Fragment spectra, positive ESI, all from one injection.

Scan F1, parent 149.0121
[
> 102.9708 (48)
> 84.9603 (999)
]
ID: Reads as inorganic or metal-containing ion. (p = 0.65). Retention time: 8.1 min. Collision energy 40.

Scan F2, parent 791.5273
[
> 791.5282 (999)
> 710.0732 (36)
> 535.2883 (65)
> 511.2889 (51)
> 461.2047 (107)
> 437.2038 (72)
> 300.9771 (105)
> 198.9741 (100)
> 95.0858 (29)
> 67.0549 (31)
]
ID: Small ions: 95.0858 C7H11+, 67.0549 C5H7+. Retention time: 8.1 min. Collision energy 40.

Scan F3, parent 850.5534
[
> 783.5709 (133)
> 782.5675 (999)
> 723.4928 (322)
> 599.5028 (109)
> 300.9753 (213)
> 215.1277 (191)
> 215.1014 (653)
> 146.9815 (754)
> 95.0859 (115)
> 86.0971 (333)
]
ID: Small ions: 95.0859 C7H11+, 86.0971 C5H12N+. Often a marker: 86.0971 (leucine or isoleucine immonium); isomers are possible. Retention time: 8.1 min. Collision energy 40.

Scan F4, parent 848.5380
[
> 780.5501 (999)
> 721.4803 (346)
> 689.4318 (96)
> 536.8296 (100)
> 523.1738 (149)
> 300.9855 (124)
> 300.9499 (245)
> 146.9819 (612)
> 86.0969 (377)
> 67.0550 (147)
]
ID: Small ions: 86.0969 C5H12N+, 67.0550 C5H7+. Often a marker: 86.0969 (leucine or isoleucine immonium); isomers are possible. Retention time: 8.1 min. Collision energy 40.

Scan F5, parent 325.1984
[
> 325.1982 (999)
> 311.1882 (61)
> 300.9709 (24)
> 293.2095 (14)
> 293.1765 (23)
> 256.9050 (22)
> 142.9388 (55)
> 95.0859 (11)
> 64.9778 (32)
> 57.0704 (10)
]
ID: Best ion formula, uncertain: C16H30NaO5+. This ion alone may not settle the call. Retention time: 8.1 min. Collision energy 40.

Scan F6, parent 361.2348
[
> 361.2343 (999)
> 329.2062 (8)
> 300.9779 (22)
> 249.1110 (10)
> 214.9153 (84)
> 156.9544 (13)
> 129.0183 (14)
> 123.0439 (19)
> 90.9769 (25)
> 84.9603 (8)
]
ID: Best ion formula, uncertain: C20H34NaO4+. A better scan would help confirm this. Retention time: 8.1 min. Collision energy 40.

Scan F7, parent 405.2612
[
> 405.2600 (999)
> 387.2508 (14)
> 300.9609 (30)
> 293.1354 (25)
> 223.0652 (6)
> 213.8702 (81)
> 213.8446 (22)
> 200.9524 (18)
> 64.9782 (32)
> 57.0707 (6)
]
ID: Best ion formula, uncertain: C22H38NaO5+. Retention time: 8.1 min. Collision energy 40.

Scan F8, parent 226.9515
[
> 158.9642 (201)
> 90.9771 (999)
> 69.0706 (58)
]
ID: Reads as salt cluster ion (C3H3O6Na4+). (p = 0.97) The spectrum may be mixed. Retention time: 8.1 min. Collision energy 40.

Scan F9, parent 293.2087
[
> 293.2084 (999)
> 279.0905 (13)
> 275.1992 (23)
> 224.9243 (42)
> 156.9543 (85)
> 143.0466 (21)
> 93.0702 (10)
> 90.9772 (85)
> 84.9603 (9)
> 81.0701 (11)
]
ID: Neutral losses: H2O to 275.1992. Small ions: 93.0702 C7H9+, 81.0701 C6H9+. Retention time: 8.1 min. Collision energy 40.

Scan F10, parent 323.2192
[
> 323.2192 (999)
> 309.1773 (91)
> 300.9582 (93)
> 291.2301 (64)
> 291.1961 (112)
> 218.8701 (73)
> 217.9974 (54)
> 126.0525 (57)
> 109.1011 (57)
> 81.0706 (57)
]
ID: Best ion formula, uncertain: C17H32NaO4+. This ion alone may not settle the call. The spectrum may be mixed. Retention time: 8.1 min. Collision energy 40.

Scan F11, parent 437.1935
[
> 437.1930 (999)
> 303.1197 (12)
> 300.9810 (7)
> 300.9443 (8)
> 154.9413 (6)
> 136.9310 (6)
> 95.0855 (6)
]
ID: Best ion formula, uncertain: C24H30NaO6+. A better scan would help confirm this. The spectrum may be mixed. Retention time: 8.1 min. Collision energy 40.

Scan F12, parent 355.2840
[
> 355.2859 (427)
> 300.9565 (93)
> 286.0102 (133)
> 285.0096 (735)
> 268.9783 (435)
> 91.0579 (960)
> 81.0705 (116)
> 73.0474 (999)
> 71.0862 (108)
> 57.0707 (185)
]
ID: Reads as siloxane background ion. (p = 0.95). Retention time: 8.1 min. Collision energy 40.

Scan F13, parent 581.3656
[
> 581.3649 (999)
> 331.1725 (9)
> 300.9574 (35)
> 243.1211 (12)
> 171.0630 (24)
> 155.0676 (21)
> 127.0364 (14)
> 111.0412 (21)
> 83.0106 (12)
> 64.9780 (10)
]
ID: The ion is C30H54NaO9+. (p = 0.99). Retention time: 8.1 min. Collision energy 40.
Peak assignments: 83.0106 C2H4NaO2+; 111.0412 C4H8NaO2+; 127.0364 C4H8NaO3+; 155.0676 C6H12NaO3+; 171.0630 C6H12NaO4+; 243.1211 C10H20NaO5+; 331.1725 C14H28NaO7+; 581.3649 C30H54NaO9+ precursor

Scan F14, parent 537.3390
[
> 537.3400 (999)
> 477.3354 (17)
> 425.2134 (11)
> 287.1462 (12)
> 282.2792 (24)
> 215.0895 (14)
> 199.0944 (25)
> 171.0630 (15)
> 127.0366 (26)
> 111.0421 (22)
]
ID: Likely formula C28H50O8 ([M+Na]+, ion C28H50NaO8+). (p = 0.79). Retention time: 8.1 min. Collision energy 40.
Peak assignments: 111.0421 C4H8NaO2+; 127.0366 C4H8NaO3+; 171.0630 C6H12NaO4+; 199.0944 C8H16NaO4+; 215.0895 C8H16NaO5+; 287.1462 C12H24NaO6+; 537.3400 C28H50NaO8+ precursor
Candidates for C28H50O8 [M+Na]+, with the chance of each: CC(C)(C)CC(C)(C)c1ccc(OCCOCCOCCOCCOCCOCCOCCO)cc1: 0.49; CCCCCC(C)(C)c1ccc(OCCOCCOCCOCCOCCOCCOCCO)cc1: 0.05; none of these: 0.46

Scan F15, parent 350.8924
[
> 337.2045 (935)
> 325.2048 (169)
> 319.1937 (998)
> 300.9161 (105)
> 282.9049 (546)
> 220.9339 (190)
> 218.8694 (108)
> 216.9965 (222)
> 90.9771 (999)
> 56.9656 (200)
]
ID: Reads as inorganic or metal-containing ion. (p = 0.80) The spectrum may be mixed. Retention time: 8.1 min. Collision energy 40.

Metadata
Organism or sample type: Triticum aestivum
Mass spectrometer: Thermo Q Exactive HF-X Orbitrap
Method: positive polarity, C18
Extract: 80% methanol
Material: grain
Strain: Zhengmai 7698
Run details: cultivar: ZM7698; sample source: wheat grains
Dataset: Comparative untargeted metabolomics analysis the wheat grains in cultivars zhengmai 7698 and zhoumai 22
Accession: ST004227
